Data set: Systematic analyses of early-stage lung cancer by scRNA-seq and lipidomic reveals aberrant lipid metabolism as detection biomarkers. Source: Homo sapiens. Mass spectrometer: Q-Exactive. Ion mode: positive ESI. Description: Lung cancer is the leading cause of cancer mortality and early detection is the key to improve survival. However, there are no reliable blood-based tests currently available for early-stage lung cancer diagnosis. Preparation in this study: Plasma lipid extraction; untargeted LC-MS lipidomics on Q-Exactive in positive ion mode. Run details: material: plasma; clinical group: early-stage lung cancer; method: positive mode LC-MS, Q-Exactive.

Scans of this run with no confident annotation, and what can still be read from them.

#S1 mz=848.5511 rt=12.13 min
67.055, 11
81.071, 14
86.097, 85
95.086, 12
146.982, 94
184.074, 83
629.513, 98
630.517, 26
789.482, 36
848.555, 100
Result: Precursor loses C3H9N to 789.482. By mass alone: 95.086 C7H11+, 86.097 C5H12N+, 81.071 C6H9+, 67.055 C5H7+. Formula: undetermined. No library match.

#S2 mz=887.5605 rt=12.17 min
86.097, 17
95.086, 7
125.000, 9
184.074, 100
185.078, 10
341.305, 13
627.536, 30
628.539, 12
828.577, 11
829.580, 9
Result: By mass alone: 95.086 C7H11+, 86.097 C5H12N+. Formula: undetermined. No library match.

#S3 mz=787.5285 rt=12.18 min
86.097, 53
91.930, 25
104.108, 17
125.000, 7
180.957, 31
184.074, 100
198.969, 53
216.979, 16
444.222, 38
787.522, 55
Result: By mass alone: 104.108 C5H14NO+, 86.097 C5H12N+. Commonly read as 104.108 (choline), though other structures fit. Formula: undetermined. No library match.

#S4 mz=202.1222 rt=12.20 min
91.931, 1
102.092, 1
145.089, 1
173.083, 2
174.092, 43 (C11H12NO+)
175.095, 4
202.123, 100 (C13H16NO+ precursor)
Result: Tentatively 6-ethoxy-2,4-dimethylquinoline, CCOc1ccc2nc(C)cc(C)c2c1 (C13H15NO, [M+H]+). Confidence 0.66.
Ranked candidates for C13H15NO [M+H]+: 6-ethoxy-2,4-dimethylquinoline, CCOc1ccc2nc(C)cc(C)c2c1, p=0.66; none of these, p=0.34

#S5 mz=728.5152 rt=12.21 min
59.061, 24
71.074, 12
86.097, 82 (C5H12N+)
87.101, 15
146.982, 92 (C2H5NaO4P+)
184.074, 100
543.496, 15
544.498, 65
668.491, 47
669.479, 16
Result: Best ion formula, uncertain: C38H76NNaO8P+. This scan alone may not settle the call. Confidence 0.67.

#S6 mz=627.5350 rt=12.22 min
57.071, 41 (C4H9+)
67.055, 35 (C5H7+)
71.086, 46 (C5H11+)
81.071, 40 (C6H9+)
91.055, 38 (C7H7+)
93.071, 26 (C7H9+)
95.086, 46 (C7H11+)
341.306, 54 (C21H41O3+)
593.516, 30
627.536, 100 (C41H71O4+ precursor)
Result: Best ion formula, uncertain: C41H71O4+. Confidence 0.51.

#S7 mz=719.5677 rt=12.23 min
60.082, 4 (C3H10N+)
86.097, 18 (C5H12N+)
91.930, 5
125.000, 9 (C2H6O4P+)
184.074, 100 (C5H15NO4P+)
185.077, 4
719.570, 14 (C39H80N2O7P+ precursor)
Result: Likely formula C39H79N2O7P ([M+H]+, ion C39H80N2O7P+). Confidence 0.86.

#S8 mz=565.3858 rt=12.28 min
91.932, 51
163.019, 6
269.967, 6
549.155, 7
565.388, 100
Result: Composition C31H58KO6+; not identified further. This ion alone may not settle the call.

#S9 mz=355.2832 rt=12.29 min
57.071, 83 (C4H9+)
59.050, 16 (C3H7O+)
71.086, 39 (C5H11+)
81.071, 22 (C6H9+)
85.102, 22 (C6H13+)
95.086, 28 (C7H11+)
103.076, 71 (C5H11O2+)
127.112, 36 (C8H15O+)
155.143, 25 (C10H19O+)
355.285, 100 (C21H39O4+ precursor)
Result: Composition C21H39O4+; not identified further. This scan alone may not settle the call. Confidence 0.93.

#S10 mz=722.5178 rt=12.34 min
67.055, 32 (C5H7+)
79.055, 29 (C6H7+)
91.055, 32 (C7H7+)
91.930, 30
93.071, 24 (C7H9+)
116.144, 100 (C7H18N+)
184.074, 40 (C5H15NO4P+)
266.285, 24 (C18H36N+)
359.258, 84 (C23H35O3+)
364.261, 52 (C18H39NO4P+)
Result: Composition C41H73NO7P+; not identified further. This scan alone may not settle the call. Confidence 0.95.

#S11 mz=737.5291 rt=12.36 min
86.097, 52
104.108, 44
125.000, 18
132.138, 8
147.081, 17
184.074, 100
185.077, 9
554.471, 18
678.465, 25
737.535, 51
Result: By mass alone: 132.138 C7H18NO+, 104.108 C5H14NO+, 86.097 C5H12N+. Commonly read as 104.108 (choline), though other structures fit. Formula: undetermined. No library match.

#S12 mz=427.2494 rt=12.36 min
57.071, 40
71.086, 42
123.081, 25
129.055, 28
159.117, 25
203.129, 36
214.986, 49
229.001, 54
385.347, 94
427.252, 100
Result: By mass alone: 159.117 C12H15+, 71.086 C5H11+, 57.071 C4H9+. Formula: undetermined. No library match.

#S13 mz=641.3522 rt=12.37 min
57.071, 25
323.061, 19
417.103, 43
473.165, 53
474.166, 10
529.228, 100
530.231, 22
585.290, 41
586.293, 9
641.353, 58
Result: Precursor loses C4H8 to 585.290. By mass alone: 57.071 C4H9+. Formula: undetermined. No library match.

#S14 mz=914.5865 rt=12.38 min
86.097, 16 (C5H12N+)
91.930, 3
125.000, 11 (C2H6O4P+)
184.074, 100 (C5H15NO4P+)
185.077, 5
590.489, 3
784.577, 5
856.539, 8
857.536, 3
Result: Tentatively the lipid PC 44:10;O2 (C52H84NO10P, [M+H]+). Confidence 0.67.

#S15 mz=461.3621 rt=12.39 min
57.071, 67 (C4H9+)
59.061, 3
71.086, 83 (C5H11+)
85.102, 100 (C6H13+)
91.932, 4
99.117, 7 (C7H15+)
141.164, 3
149.024, 76 (C8H5O3+)
167.034, 4
352.149, 3
Result: [M+H]+ of C29H48O4; a weak lead is CC(C)CCCCCCCCOC(=O)c1ccccc1C(=O)OCCCCCCCC(C)C or something close to it. Confidence 0.51.
Ranked candidates for C29H48O4 [M+H]+: CC(C)CCCCCCCCOC(=O)c1ccccc1C(=O)OCCCCCCCC(C)C, p=0.11; 1-O-decyl 2-O-undecyl benzene-1,2-dicarboxylate, CCCCCCCCCCCOC(=O)c1ccccc1C(=O)OCCCCCCCCCC, p=0.08; CC(C)CCCCCCCCCCOC(=O)c1ccccc1C(=O)OCCCCCC(C)C, p=0.05; 1-O-decyl 2-O-(9-methyldecyl) benzene-1,2-dicarboxylate, CCCCCCCCCCOC(=O)c1ccccc1C(=O)OCCCCCCCCC(C)C, p=0.04; 2-O-(8-methylnonyl) 1-O-undecyl benzene-1,2-dicarboxylate, CCCCCCCCCCCOC(=O)c1ccccc1C(=O)OCCCCCCCC(C)C, p=0.03; none of these, p=0.69
